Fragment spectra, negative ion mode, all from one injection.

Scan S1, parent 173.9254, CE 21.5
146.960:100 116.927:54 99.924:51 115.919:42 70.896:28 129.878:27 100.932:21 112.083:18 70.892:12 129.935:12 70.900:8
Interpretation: Likely inorganic or metal-containing ion. Confidence 0.80. RT = 1227 s

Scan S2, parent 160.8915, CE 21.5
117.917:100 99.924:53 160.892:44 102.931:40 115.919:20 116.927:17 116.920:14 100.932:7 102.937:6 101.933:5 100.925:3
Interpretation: Likely inorganic or metal-containing ion. Confidence 0.80. The spectrum may be mixed. RT = 1241 s

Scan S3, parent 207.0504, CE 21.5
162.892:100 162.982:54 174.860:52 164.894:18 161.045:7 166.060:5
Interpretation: Likely inorganic or metal-containing ion. Confidence 0.80. The spectrum may be mixed. RT = 1247 s

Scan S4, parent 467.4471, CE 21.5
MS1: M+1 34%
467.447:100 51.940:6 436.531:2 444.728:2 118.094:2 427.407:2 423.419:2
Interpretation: Best ion formula, uncertain: C30H59O3-. RT = 1249 s

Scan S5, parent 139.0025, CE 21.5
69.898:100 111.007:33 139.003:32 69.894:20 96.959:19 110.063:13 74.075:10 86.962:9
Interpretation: Likely inorganic or metal-containing ion. Confidence 0.80. RT = 1254 s

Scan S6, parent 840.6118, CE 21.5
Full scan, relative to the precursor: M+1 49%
840.612:100[precursor] 279.233:58[C18H31O2-] 70.035:38 353.343:16[C23H45O2-] 833.294:4 112.985:4 64.011:4
Interpretation: Ion C47H87NO9P-, likely [M-H]- of C47H88NO9P; structure open. This scan alone may not settle the call. Confidence 0.76. RT = 1262 s.
Candidates for C47H88NO9P [M-H]-, with the chance of each: CCCCCC=CCC=CCCCCCCCC(=O)OCC(COP(=O)(O)OCCNC(=O)CCCCCCC)OC(=O)CCCCCCCCCCCCCCC 5%; CCCCCC=CCC=CCCCCCCCC(=O)OC(COC(=O)CCCCCCCCCCCCCCC)COP(=O)(O)OCCNC(=O)CCCCCCC 3%; CCCCCC=CCC=CCCCCCCCC(=O)OCC(COP(=O)(O)OCCNC(=O)CCCCC)OC(=O)CCCCCCCCCCCCCCCCC 3%; something else 89%

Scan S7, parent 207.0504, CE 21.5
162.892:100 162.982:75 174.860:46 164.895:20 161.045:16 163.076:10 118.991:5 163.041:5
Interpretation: Likely inorganic or metal-containing ion. Confidence 0.80. The spectrum may be mixed. RT = 1273 s

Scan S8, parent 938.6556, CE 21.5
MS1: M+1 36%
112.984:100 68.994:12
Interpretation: Best ion formula, uncertain: C50H93NNaO13-. Another ion of the same compound would help confirm this. RT = 1286 s

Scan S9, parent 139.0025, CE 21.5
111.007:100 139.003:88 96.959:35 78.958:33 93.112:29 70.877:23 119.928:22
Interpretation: Best ion formula, uncertain: C6H3O4-. RT = 1289 s

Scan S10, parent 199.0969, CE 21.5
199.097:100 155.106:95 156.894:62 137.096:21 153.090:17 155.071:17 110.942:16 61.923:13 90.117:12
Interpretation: Precursor loses CO2 to 155.106. The spectrum may be mixed. RT = 1291 s

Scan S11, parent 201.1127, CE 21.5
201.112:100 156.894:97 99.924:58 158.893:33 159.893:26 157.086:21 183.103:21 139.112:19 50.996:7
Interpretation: Best ion formula, uncertain: C10H17O4-. This scan alone may not settle the call. The spectrum may be mixed. RT = 1317 s

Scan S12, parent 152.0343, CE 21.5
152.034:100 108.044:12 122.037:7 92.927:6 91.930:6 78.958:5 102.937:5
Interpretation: Likely inorganic or metal-containing ion. This scan alone may not settle the call. Confidence 0.78. RT = 1328 s

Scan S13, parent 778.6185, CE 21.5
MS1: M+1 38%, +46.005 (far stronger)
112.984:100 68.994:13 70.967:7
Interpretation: Best ion formula, uncertain: C44H85NNaO8-. Another ion of the same compound would help confirm this. RT = 1343 s

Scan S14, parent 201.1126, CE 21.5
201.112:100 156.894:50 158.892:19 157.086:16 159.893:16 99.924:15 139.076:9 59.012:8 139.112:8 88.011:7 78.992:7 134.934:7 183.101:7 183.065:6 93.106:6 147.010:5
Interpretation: Ion C10H17O4-, likely [M-H]- of C10H18O4; structure open. The spectrum may be mixed. RT = 1354 s

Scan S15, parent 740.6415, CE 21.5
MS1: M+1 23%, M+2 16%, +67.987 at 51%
694.635:100[C43H84NO5- loss of CH2O2]
Interpretation: Best ion formula, uncertain: C44H86NO7-. Class: Sphingolipids. Confidence 0.89. RT = 1356 s

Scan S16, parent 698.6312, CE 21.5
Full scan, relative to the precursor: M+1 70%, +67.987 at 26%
652.625:100[C41H82NO4- loss of CH2O2] 70.985:8 70.989:6 652.516:6 408.386:4[C26H50NO2-] 607.360:3 492.581:3 656.696:3 396.385:3
Interpretation: The ion is C42H84NO6-. Class: Sphingolipids. This scan alone may not settle the call. Confidence 0.92. RT = 1360 s

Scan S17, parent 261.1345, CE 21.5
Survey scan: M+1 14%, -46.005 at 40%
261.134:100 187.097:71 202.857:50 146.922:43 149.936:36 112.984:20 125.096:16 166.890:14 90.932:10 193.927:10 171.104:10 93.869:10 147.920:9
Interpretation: The ion is C12H21O6-. RT = 1362 s

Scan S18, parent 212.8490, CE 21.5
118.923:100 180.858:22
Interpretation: Likely inorganic or metal-containing ion. Confidence 0.80. The spectrum may be mixed. RT = 1367 s

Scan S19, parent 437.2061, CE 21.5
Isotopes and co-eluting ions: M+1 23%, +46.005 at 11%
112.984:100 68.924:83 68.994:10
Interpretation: Best ion formula, uncertain: C23H30N2NaO5-. Another ion of the same compound would help confirm this. RT = 1376 s

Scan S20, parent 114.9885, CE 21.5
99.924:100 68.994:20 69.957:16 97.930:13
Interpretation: Likely inorganic or metal-containing ion. This scan alone may not settle the call. Confidence 0.78. The spectrum may be mixed. RT = 1381 s

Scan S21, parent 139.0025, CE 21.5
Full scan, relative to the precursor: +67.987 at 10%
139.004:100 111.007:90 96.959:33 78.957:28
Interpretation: Ion C6H3O4-, likely [M-H]- of C6H4O4; structure open. RT = 1383 s

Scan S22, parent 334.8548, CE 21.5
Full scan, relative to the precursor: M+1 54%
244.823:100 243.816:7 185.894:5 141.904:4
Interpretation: Likely inorganic or metal-containing ion. Confidence 0.80. RT = 1396 s

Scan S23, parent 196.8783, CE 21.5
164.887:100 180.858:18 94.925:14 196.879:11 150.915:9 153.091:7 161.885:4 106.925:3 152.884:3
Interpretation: Likely inorganic or metal-containing ion. Confidence 0.80. The spectrum may be mixed. RT = 1397 s

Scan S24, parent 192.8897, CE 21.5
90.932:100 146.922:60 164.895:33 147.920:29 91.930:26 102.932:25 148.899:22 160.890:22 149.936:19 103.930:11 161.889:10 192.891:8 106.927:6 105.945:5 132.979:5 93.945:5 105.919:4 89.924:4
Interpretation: Likely inorganic or metal-containing ion. Confidence 0.80. The spectrum may be mixed. RT = 1397 s

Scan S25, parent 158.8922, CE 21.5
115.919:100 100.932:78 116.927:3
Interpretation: Likely inorganic or metal-containing ion. Confidence 0.80. The spectrum may be mixed. RT = 1397 s

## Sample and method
Organism: Solanum lycopersicum
MS platform: Thermo Q Exactive Plus Orbitrap
Study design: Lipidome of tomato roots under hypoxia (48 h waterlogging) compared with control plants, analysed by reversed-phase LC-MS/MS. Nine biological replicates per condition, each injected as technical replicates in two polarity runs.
Run details: strain: Moneymaker; extract: isopropanol/chloroform/methanol lipid extraction; method: C30 reversed phase, negative mode; material: roots; treatment: control (no waterlogging)
Project: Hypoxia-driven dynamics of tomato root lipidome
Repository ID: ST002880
